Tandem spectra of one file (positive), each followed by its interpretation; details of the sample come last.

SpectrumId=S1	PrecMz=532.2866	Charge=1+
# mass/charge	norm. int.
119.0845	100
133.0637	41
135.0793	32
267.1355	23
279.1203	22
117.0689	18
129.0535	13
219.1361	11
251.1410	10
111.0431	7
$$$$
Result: Candidate ion formulas, none certain: C29H42NO8+ (98% of fragment height). If C29H42NO8+: main product ions: 133.0637 C9H9O+, 119.0845 C9H11+. Elutes at 11.9 min.

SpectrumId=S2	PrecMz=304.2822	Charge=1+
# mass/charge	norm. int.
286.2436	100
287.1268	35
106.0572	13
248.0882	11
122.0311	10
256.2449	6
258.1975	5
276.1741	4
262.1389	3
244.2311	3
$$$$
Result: The ion is C17H38NO3+. A better scan would help confirm this. Much of the strong signal is not assigned to this ion. Elutes at 11.9 min.

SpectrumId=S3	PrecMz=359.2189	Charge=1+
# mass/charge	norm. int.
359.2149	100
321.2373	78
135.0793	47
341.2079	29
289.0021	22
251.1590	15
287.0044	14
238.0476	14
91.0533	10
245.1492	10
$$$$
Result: Precursor loses H2O to 341.2079. Small ions: 135.0793 C9H11O+, 91.0533 C7H7+. Elutes at 11.9 min.

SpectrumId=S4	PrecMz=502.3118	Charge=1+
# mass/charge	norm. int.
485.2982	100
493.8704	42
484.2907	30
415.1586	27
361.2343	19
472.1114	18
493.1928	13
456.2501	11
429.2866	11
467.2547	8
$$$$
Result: Ion formula probably C29H44NO6+. A better scan would help confirm this. Much of the strong signal is not assigned to this ion. Elutes at 12.0 min.

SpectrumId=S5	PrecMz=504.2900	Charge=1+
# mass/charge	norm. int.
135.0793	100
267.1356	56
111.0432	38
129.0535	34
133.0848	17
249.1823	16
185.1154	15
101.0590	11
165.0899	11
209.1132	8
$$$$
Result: Small ions: 135.0793 C9H11O+, 133.0848 C6H13O3+, 129.0535 C6H9O3+, 111.0432 C6H7O2+, 101.0590 C5H9O2+. Often a marker: 133.0848 (polyethylene glycol unit); isomers are possible. Candidate ion formulas, none certain: C28H42NO7+ (90% of fragment height). Elutes at 12.1 min.

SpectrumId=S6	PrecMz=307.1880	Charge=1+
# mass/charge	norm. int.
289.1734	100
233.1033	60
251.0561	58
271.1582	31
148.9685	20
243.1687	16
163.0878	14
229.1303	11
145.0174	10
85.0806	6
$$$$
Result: The ion is C18H27O4+. A better scan would help confirm this. Much of the strong signal is not assigned to this ion. Elutes at 12.1 min.

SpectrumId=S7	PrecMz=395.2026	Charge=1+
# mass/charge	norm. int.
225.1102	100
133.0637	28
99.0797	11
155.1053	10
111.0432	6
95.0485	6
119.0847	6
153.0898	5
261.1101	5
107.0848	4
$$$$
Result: Candidate ion formulas, none certain: C21H31O7+ (90% of fragment height). If right, neutral C21H30O7, [M+H]+. If C21H31O7+: fragment formulas: 225.1102 C12H17O4+, 155.1053 C9H15O2+, 133.0637 C9H9O+, 99.0797 C6H11O+. Elutes at 12.1 min.

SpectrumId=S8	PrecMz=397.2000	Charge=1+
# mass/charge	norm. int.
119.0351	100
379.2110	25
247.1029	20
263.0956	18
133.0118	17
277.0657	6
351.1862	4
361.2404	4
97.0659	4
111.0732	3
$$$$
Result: Ion formula probably C22H26FN4O2+. A better scan would help confirm this. Elutes at 12.3 min.

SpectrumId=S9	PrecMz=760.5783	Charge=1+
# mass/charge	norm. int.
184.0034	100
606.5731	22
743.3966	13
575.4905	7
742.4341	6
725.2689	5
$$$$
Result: Ion formula probably C42H83NO8P+. A better scan would help confirm this. Elutes at 12.3 min.

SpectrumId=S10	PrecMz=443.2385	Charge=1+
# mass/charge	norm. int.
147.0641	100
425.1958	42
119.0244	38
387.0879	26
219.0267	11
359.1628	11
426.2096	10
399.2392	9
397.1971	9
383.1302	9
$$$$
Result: Ion formula probably C26H35O6+. A better scan would help confirm this. Elutes at 12.4 min.

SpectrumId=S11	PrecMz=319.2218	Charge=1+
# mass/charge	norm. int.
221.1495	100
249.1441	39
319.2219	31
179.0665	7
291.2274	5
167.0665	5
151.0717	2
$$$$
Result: C18H32NaO3+; most likely C18H32O3 as [M+Na]+. No structure assigned. A better scan would help confirm this. Elutes at 12.4 min.

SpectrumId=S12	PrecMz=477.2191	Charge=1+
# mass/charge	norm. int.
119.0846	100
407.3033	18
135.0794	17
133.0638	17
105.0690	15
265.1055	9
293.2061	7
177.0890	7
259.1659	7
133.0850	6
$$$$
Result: Small ions: 135.0794 C9H11O+, 133.0850 C6H13O3+, 119.0846 C9H11+, 105.0690 C8H9+. Elutes at 12.4 min.

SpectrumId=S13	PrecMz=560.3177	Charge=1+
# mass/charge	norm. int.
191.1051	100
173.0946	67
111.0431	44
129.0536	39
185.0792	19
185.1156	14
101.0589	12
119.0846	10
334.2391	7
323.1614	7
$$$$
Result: Peaks explained: 191.1051 C12H15O2+, 173.0946 C12H13O+, 129.0536 C6H9O3+, 111.0431 C6H7O2+. C31H46NO8+; most likely C31H42O8 as [M+NH4]+. No structure assigned. Class: Benzene and substituted derivatives. Elutes at 12.5 min.

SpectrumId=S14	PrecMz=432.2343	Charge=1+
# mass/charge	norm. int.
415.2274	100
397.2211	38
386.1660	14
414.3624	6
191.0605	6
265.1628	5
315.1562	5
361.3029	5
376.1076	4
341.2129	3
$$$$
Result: The ion is C24H34NO6+. A better scan would help confirm this. Much of the strong signal is not assigned to this ion. Elutes at 12.6 min.

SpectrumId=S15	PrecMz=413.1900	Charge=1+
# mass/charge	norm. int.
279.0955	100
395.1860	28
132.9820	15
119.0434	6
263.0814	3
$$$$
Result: Ion formula probably C24H29O6+. May be an in-source fragment. Much of the strong signal is not assigned to this ion. Elutes at 12.6 min.

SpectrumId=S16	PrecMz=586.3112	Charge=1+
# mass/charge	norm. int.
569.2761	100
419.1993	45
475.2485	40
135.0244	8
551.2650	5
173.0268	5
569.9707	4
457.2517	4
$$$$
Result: The ion is C36H44NO6+. A better scan would help confirm this. Elutes at 12.6 min.

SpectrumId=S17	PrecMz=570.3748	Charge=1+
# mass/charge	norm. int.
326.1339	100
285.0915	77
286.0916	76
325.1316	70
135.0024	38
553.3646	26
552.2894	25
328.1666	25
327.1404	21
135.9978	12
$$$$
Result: Ion formula probably C34H52NO6+. This ion alone may not settle the call. Much of the strong signal is not assigned to this ion. Elutes at 12.7 min.

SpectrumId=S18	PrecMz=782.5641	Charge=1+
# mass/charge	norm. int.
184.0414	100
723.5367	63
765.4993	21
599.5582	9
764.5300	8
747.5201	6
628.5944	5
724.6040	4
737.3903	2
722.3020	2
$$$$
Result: Ion formula probably C44H81NO8P+. Elutes at 12.8 min.

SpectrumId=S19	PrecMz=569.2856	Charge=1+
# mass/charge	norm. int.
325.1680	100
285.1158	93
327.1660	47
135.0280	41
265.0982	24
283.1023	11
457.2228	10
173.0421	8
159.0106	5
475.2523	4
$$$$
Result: Ion formula probably C36H41O6+. A better scan would help confirm this. Much of the strong signal is not assigned to this ion. Elutes at 12.8 min.

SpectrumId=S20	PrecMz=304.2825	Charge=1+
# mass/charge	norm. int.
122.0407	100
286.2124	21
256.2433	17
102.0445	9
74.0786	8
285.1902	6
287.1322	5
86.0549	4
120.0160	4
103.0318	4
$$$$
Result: Ion formula probably C17H38NO3+. A better scan would help confirm this. Much of the strong signal is not assigned to this ion. Elutes at 12.9 min.

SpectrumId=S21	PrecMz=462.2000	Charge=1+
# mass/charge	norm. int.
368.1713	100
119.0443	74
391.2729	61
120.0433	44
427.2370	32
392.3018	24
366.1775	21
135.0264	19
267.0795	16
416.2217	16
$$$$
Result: Ion formula probably C26H28N3O5+. A better scan would help confirm this. Elutes at 12.9 min.

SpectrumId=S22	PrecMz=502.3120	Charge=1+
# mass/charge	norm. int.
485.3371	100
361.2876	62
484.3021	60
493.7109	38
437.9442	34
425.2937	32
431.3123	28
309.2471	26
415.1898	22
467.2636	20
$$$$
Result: Precursor loses H2O to 484.3021. Ion formula probably C29H44NO6+. A better scan would help confirm this. Elutes at 13.1 min.

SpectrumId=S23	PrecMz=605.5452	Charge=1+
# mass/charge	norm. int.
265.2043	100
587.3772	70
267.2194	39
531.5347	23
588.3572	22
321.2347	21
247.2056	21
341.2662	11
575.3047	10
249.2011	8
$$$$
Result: The ion is C39H73O4+. A better scan would help confirm this. Elutes at 13.1 min.

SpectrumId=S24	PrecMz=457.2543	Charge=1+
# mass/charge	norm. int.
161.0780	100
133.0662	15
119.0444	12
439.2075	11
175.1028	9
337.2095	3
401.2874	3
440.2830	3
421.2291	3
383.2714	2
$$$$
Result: Ion formula probably C27H37O6+. A better scan would help confirm this. Much of the strong signal is not assigned to this ion. Elutes at 13.1 min.

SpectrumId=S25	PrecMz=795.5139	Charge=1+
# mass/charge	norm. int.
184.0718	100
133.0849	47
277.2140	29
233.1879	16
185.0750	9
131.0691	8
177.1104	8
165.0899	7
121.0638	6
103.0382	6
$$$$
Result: Small ions: 133.0849 C6H13O3+, 121.0638 C8H9O+, 103.0382 C4H7O3+. Often a marker: 133.0849 (polyethylene glycol unit); isomers are possible. Elutes at 13.2 min.

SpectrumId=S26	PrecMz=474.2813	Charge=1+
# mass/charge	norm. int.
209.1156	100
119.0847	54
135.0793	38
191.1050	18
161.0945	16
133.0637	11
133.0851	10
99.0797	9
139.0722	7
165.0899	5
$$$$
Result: Peaks explained: 209.1156 C12H17O3+, 119.0847 C9H11+. C27H40NO6+; most likely C27H36O6 as [M+NH4]+. No structure assigned. Class: Benzene and substituted derivatives. Elutes at 13.2 min.

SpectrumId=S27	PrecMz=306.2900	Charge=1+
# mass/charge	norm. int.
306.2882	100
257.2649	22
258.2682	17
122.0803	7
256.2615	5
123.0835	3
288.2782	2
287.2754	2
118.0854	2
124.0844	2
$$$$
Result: No annotation. Elutes at 13.3 min.

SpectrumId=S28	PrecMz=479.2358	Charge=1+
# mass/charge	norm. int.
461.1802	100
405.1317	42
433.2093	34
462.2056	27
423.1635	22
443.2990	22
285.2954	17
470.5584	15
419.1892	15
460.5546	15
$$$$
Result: Ion formula probably C27H36NaO6+. This ion alone may not settle the call. Elutes at 13.4 min.

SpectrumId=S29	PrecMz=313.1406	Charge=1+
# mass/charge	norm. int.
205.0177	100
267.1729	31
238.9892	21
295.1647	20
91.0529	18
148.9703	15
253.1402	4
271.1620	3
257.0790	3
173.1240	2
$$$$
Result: The ion is C19H21O4+. A better scan would help confirm this. Much of the strong signal is not assigned to this ion. Elutes at 13.4 min.

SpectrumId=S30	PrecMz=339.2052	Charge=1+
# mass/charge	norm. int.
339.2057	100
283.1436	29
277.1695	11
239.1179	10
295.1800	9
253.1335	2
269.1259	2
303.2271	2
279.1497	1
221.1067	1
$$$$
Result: Precursor loses C4H8 to 283.1436. Candidate ion formulas, none certain: C19H32O3P+ (80% of fragment height); C20H32ClO2+ (80% of fragment height). Elutes at 13.5 min.

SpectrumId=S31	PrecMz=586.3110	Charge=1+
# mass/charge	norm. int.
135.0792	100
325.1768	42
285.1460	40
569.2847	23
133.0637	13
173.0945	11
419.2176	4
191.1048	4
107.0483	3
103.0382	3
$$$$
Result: Precursor loses NH3 to 569.2847. Fragments: 325.1768 C21H25O3+, 135.0792 C9H11O+. [M+NH4]+ of C36H40O6; a weak lead is CC(C)(c1ccc(O)cc1)c1ccc(OCC(O)COc2ccc(C(C)(C)c3ccc(OCC4CO4)cc3)cc2)cc1 or something close to it. Class: Benzene and substituted derivatives. Elutes at 13.7 min.
Possible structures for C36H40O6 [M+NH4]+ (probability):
  CC(C)(c1ccc(O)cc1)c1ccc(OCC(O)COc2ccc(C(C)(C)c3ccc(OCC4CO4)cc3)cc2)cc1 (0.22)
  CC1(C)c2ccc(cc2)OCC(O)COc2ccc(cc2)C(C)(C)c2ccc(cc2)OCC(O)COc2ccc1cc2 (0.22)
  other (0.56)

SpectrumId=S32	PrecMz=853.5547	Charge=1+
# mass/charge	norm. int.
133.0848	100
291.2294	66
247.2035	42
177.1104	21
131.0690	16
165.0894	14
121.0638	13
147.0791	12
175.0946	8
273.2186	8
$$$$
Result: Small ions: 133.0848 C6H13O3+, 121.0638 C8H9O+. Often a marker: 133.0848 (polyethylene glycol unit); isomers are possible. Elutes at 13.7 min.

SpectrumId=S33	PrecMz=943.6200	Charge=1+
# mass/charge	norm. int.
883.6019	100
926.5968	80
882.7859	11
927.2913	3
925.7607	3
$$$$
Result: Precursor loses NH3 to 926.5968, C2H4O2 to 883.6019. Elutes at 13.8 min.

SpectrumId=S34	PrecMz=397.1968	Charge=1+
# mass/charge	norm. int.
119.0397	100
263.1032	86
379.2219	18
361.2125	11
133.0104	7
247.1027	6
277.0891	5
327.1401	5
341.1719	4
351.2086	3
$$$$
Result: Ion formula probably C24H29O5+. A better scan would help confirm this. Much of the strong signal is not assigned to this ion. Elutes at 13.8 min.

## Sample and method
Organism: Homo sapiens
Mass spectrometer: LTQ Orbitrap Velos
Preparation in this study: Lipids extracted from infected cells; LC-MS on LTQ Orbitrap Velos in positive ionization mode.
Time: 48 h post-infection
Material: cells
Method: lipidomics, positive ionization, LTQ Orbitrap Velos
Treatment: icSARS-CoV delta ORF6 mutant infection
Dose: MOI 5
Strain: 2B4
Title: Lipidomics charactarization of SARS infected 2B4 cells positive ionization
